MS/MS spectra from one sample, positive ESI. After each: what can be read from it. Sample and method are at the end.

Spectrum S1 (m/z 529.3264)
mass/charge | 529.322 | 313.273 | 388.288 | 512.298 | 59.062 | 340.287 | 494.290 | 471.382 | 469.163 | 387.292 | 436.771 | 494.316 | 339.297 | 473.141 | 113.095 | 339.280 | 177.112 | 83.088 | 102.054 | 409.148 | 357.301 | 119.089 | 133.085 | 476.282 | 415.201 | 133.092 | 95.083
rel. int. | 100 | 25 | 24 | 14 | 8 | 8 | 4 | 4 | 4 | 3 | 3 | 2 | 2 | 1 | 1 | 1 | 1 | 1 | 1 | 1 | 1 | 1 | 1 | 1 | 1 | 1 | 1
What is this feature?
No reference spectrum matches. Tentative formulas, best first: C30H45N2O6+, score 0.54. Top candidate: [M+NH4]+ of C30H41NO6. If C30H45N2O6+: peaks explained: 512.298 C30H42NO6+, 494.290 C30H40NO5+, 339.280 C23H35N2+, 313.273 C19H37O3+, 113.095 C7H13O+. Precursor loses NH3 to 512.298, H2O + NH3 to 494.290. It comes off at 1.3 min.

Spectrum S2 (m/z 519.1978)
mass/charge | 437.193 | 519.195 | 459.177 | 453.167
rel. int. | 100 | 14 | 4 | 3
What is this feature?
Tentative composition C24H28N6NaO6+. This ion alone may not settle the call. It comes off at 0.6 min.

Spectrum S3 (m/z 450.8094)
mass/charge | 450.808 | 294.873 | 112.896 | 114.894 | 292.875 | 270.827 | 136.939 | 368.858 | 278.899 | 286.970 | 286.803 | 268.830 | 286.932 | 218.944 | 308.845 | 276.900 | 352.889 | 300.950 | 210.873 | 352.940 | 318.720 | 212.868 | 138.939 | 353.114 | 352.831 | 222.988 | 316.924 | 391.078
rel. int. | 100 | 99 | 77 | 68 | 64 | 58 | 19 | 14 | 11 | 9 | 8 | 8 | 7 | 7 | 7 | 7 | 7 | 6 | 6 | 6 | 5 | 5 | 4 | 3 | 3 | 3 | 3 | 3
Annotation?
Likely inorganic or metal-containing ion. It comes off at 0.4 min.

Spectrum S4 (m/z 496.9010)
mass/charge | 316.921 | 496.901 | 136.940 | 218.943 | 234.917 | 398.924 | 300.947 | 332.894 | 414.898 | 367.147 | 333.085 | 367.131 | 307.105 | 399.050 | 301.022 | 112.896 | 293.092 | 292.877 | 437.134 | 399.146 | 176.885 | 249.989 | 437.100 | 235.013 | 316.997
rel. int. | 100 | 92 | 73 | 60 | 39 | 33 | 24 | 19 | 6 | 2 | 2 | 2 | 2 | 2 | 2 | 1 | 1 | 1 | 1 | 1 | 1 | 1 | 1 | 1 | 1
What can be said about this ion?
Likely inorganic or metal-containing ion. It comes off at 0.4 min.

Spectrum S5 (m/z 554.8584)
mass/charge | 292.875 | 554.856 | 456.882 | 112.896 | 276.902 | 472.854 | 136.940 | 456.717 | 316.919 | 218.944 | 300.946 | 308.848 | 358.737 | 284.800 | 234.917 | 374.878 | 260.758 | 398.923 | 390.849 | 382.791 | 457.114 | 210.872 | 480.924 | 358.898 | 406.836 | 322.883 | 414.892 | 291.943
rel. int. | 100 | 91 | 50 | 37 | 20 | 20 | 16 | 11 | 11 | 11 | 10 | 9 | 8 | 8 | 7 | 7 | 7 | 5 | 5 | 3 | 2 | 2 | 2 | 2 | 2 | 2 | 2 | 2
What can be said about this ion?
Likely inorganic or metal-containing ion. It comes off at 0.4 min.

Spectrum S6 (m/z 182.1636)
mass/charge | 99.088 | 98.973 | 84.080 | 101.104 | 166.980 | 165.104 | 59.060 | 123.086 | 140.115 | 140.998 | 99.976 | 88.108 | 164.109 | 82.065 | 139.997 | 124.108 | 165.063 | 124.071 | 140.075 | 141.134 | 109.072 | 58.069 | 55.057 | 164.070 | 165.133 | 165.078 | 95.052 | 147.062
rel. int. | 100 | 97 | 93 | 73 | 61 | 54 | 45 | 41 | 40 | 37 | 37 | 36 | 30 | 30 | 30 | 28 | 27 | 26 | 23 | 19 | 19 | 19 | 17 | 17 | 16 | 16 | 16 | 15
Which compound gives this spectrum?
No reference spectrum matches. No formula scored well. By mass alone: 84.080 C5H10N+, 82.065 C5H8N+, 59.060 C2H7N2+. Possible markers: 84.080 (lysine or pipecolate immonium). It comes off at 0.2 min.

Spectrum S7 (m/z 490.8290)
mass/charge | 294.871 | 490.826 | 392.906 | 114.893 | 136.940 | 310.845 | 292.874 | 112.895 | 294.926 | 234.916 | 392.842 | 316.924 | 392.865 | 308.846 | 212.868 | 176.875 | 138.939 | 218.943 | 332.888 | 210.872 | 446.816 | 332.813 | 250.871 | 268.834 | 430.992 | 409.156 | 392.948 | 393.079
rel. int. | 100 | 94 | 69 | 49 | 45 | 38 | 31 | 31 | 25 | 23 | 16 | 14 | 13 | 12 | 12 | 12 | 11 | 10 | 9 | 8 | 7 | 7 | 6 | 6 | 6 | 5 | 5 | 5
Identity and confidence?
Likely inorganic or metal-containing ion. It comes off at 0.4 min.

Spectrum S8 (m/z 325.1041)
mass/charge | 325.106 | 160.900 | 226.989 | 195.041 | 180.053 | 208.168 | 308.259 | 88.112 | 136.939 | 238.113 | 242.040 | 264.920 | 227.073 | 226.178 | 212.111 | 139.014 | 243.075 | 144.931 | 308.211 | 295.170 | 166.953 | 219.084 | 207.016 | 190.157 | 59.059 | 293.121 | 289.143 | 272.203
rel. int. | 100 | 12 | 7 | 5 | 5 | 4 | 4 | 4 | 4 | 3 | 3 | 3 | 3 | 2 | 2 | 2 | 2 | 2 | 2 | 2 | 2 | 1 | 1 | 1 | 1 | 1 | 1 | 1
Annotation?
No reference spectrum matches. No formula scored well. By mass alone: 88.112 C5H14N+. It comes off at 0.4 min.

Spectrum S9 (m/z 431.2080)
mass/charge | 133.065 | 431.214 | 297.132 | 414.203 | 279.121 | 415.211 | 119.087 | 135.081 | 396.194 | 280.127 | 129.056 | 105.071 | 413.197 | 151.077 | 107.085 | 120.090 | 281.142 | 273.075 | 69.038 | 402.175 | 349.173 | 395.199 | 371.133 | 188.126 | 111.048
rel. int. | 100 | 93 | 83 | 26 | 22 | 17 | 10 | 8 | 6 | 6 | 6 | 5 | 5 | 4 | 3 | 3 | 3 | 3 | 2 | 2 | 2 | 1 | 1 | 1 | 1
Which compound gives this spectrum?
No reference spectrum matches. No formula scored well. By mass alone: 135.081 C9H11O+, 105.071 C8H9+. It comes off at 0.6 min.

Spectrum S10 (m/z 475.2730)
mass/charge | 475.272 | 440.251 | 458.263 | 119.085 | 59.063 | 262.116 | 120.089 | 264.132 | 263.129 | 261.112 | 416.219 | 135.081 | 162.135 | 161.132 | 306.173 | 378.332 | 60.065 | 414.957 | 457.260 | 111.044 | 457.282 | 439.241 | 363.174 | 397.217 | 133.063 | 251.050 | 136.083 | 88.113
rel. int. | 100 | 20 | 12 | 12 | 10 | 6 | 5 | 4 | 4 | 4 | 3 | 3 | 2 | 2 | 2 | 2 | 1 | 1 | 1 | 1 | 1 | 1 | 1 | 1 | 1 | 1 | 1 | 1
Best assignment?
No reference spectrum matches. No formula scored well. By mass alone: 161.132 C12H17+, 135.081 C9H11O+, 119.085 C9H11+. It comes off at 1.1 min.

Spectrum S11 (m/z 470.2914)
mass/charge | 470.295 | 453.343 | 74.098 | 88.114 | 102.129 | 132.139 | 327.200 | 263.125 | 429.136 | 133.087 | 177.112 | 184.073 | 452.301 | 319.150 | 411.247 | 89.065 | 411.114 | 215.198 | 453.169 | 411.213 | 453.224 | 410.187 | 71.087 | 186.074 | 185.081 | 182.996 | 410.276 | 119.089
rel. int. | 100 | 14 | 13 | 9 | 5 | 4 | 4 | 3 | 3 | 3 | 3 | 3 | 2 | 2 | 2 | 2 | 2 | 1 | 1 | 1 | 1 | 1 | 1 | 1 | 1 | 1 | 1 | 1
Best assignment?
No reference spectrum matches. No formula scored well. By mass alone: 132.139 C7H18NO+, 102.129 C6H16N+. It comes off at 1.0 min.

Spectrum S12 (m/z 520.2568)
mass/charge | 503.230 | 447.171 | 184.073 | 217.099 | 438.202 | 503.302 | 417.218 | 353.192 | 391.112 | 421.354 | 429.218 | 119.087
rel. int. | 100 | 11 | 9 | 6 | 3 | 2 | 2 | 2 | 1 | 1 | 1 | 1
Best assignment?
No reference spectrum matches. No formula scored well. Precursor loses NH3 to 503.230. It comes off at 1.1 min.

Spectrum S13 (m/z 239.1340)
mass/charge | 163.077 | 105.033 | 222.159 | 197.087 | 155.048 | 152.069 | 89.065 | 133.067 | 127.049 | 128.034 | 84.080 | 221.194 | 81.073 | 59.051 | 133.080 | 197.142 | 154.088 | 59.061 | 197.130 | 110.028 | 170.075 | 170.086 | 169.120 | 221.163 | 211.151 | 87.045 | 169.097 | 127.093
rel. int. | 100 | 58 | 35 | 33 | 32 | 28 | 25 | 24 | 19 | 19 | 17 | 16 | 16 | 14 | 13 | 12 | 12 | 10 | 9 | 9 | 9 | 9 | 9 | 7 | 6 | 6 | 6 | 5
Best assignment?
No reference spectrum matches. No formula scored well. Precursor loses C3H6 to 197.087. By mass alone: 84.080 C5H10N+, 59.061 C2H7N2+. Possible markers: 84.080 (lysine or pipecolate immonium). It comes off at 1.2 min.

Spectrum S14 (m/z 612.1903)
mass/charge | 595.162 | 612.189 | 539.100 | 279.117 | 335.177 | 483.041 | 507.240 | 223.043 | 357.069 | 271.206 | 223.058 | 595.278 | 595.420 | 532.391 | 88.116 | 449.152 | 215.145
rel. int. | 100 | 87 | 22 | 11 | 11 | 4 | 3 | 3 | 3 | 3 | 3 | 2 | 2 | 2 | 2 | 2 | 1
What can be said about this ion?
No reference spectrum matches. No formula scored well. Precursor loses NH3 to 595.162. It comes off at 1.2 min.

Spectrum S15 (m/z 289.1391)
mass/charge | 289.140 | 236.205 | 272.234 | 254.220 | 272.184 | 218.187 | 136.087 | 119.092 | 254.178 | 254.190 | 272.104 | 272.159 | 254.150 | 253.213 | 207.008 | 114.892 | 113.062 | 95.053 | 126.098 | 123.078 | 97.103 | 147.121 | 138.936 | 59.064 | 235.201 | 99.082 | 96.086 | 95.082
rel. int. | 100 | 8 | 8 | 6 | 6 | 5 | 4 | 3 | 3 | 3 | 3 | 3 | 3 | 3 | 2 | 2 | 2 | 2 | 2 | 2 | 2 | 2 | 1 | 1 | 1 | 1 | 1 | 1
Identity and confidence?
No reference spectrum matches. No formula scored well. By mass alone: 136.087 C7H10N3+. It comes off at 0.5 min.

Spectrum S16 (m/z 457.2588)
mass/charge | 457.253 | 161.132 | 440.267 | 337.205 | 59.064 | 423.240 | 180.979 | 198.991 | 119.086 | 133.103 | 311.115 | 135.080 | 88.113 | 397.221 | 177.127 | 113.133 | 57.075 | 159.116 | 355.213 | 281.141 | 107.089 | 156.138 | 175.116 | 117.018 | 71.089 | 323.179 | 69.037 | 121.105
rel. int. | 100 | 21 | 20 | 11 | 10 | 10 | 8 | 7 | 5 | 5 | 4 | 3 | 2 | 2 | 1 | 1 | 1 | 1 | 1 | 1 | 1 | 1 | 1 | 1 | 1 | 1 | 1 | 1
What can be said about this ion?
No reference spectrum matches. No formula scored well. By mass alone: 161.132 C12H17+, 159.116 C12H15+, 119.086 C9H11+, 113.133 C8H17+. It comes off at 1.0 min.

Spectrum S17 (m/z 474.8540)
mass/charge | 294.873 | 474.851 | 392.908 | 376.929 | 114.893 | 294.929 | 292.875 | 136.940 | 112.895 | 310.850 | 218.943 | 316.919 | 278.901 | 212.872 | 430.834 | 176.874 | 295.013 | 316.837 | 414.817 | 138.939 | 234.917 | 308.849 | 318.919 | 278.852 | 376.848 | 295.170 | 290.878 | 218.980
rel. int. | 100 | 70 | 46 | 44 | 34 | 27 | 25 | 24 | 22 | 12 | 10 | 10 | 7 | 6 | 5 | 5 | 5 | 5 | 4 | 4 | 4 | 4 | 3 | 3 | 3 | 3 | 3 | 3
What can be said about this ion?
Likely inorganic or metal-containing ion. It comes off at 0.4 min.

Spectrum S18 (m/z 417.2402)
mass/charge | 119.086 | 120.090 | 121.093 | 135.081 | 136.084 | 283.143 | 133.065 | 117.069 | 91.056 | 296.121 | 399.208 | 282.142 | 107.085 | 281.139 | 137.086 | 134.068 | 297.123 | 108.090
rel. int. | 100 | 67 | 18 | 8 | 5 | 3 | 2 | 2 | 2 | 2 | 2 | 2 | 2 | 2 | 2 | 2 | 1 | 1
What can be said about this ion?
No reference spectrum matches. No formula scored well. By mass alone: 135.081 C9H11O+, 119.086 C9H11+. It comes off at 0.6 min.

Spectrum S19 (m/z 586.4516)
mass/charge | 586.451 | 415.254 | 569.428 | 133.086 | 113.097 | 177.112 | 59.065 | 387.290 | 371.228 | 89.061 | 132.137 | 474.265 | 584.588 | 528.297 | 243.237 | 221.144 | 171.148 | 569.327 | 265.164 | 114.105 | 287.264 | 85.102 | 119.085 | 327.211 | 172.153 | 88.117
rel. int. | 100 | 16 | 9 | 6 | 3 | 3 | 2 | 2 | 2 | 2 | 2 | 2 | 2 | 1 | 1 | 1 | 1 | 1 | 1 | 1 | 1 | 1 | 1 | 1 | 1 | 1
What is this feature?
Tentative composition C29H64NO10+. This spectrum alone may not be enough to confirm it. It comes off at 1.2 min.
Ranked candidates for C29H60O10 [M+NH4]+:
- 0.15 CCOC(C)COC(C)COC(C)COC(C)COC(C)COC(C)COC(C)COC(C)COC(C)CO
- 0.09 CCOCC(C)OCC(C)OCC(C)OCC(C)OCC(C)OCC(C)OCC(C)OCC(C)OCC(C)O
- 0.76 other
Fragment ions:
- 586.451 C29H64NO10+ (precursor)
- 569.428 C29H61O10+ loss of NH3
- 415.254 C18H39O10+
- 371.228 C16H35O9+
- 265.164 C12H25O6+
- 177.112 C8H17O4+
- 133.086 C6H13O3+

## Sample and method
Run type: pooled QC
Data set: Metabolomics Workbench ST000819 - GNPS - Looking for changes in lipid levels with knock out of ACADM (shACADM) (part II)
